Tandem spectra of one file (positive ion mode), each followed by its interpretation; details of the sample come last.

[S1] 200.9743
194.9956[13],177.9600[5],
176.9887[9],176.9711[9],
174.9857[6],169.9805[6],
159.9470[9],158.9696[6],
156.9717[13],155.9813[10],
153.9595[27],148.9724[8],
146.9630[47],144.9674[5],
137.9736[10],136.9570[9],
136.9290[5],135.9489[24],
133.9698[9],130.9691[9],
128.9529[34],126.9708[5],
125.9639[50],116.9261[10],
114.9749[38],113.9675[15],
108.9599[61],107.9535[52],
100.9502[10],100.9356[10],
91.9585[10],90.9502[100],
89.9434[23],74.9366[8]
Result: Reads as inorganic or metal-containing ion. A better scan would help confirm this. Retention 0.2 min.

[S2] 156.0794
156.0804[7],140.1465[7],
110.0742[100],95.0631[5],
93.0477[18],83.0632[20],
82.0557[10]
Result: Precursor loses CH2O2 to 110.0742. Formula candidates: C4H15NO3P+, score 0.21. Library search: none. Retention 0.2 min.

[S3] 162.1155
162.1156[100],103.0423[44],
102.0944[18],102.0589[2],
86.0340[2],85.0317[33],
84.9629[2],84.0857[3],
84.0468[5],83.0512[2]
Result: Precursor loses C3H9N to 103.0423, C2H4O2 to 102.0944. No confident formula. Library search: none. Retention 0.3 min.

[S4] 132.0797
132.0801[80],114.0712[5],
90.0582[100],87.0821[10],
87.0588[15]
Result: Precursor loses CH3NO to 87.0588. No confident formula. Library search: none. Retention 0.3 min.

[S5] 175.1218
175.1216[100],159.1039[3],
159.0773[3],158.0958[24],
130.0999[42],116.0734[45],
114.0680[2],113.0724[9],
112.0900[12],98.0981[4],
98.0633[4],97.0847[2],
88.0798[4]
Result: Precursor loses NH3 to 158.0958, CH3NO to 130.0999. No confident formula. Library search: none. Retention 0.3 min.

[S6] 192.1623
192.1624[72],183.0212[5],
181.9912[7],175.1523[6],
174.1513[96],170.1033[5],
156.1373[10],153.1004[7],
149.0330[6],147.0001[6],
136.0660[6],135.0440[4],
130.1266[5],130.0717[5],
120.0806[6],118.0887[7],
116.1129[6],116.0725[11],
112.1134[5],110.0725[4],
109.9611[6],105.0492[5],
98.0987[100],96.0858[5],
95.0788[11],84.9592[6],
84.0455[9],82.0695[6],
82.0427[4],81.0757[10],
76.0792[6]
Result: Precursor loses H2O to 174.1513. No confident formula. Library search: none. Retention 0.3 min.

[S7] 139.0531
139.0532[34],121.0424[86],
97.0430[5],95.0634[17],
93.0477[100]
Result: Precursor loses H2O to 121.0424, CO2 to 95.0634, CH2O2 to 93.0477. Formula candidates: C4H12O3P+, score 0.42. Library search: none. Retention 0.3 min.

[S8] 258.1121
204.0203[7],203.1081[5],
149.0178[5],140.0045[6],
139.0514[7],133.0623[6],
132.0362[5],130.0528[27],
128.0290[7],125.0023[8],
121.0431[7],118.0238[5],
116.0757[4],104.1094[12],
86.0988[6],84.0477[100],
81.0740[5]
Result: Tentative composition C8H21NO6P+. A better scan would help confirm this. Much of the strong signal is not assigned to this ion. Retention 0.4 min.

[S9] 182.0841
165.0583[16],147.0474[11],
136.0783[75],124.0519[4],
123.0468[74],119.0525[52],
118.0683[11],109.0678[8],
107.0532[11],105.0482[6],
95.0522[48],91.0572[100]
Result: Precursor loses NH3 to 165.0583, H2O + NH3 to 147.0474, CH2O2 to 136.0783, C2H5NO2 to 107.0532. Formula candidates: C6H16NO3S+, score 0.90. If right, neutral C6H15NO3S, [M+H]+. Under C6H16NO3S+: peaks explained: 165.0583 C6H13O3S+, 147.0474 C6H11O2S+, 136.0783 C5H14NOS+, 123.0468 C4H11O2S+, 119.0525 C5H11OS+, 118.0683 C5H12NS+, 107.0532 C4H11OS+, 91.0572 C4H11S+. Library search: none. Retention 0.4 min.

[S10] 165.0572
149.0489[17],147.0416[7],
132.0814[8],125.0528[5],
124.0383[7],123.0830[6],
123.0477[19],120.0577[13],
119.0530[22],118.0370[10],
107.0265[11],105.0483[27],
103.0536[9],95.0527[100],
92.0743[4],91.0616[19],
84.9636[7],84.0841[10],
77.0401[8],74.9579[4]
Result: Precursor loses C2H2O to 123.0477, CH2O2 to 119.0530. No confident formula. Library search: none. Retention 0.4 min.

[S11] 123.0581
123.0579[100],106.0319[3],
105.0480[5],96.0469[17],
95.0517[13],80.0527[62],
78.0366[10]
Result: Precursor loses HCN to 96.0469, HNCO to 80.0527, CH3NO to 78.0366. No confident formula. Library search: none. Retention 0.4 min.

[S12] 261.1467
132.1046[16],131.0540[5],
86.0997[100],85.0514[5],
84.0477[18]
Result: Tentative composition C11H21N2O5+. A better scan would help confirm this. Much of the strong signal is not assigned to this ion. Retention 0.5 min.

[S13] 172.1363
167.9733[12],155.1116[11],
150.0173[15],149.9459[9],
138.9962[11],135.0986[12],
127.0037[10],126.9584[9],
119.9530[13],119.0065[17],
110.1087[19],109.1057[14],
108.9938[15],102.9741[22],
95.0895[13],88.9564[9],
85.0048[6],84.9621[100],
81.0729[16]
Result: Reads as inorganic or metal-containing ion. A better scan would help confirm this. Retention 0.6 min.

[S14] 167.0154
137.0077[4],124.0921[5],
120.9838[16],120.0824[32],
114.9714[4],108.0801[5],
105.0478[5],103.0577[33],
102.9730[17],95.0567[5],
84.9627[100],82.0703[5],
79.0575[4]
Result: Reads as inorganic or metal-containing ion. A better scan would help confirm this. Retention 0.7 min.

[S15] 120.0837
120.0832[67] C5H14NS+ (precursor),105.0472[20],
104.0595[5],103.0570[100] C5H11S+,
95.0526[11],93.0725[15],
91.0569[12] C4H11S+,77.0425[4] C3H9S+
Result: Tentative composition C5H14NS+. This spectrum alone may not be enough to confirm it. Retention 0.8 min.

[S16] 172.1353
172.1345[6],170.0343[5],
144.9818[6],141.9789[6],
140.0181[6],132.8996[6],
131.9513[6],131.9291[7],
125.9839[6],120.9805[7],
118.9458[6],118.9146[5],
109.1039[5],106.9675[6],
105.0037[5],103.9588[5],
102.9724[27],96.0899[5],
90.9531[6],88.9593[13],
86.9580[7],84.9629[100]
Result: Reads as inorganic or metal-containing ion. Retention 1.2 min.

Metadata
Organism: Mus musculus
Acquired on: maXis
Preparation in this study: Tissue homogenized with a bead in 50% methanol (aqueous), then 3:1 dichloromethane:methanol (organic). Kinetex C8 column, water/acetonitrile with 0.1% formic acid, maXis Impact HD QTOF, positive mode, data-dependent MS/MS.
Sample: material: ear tissue
Title: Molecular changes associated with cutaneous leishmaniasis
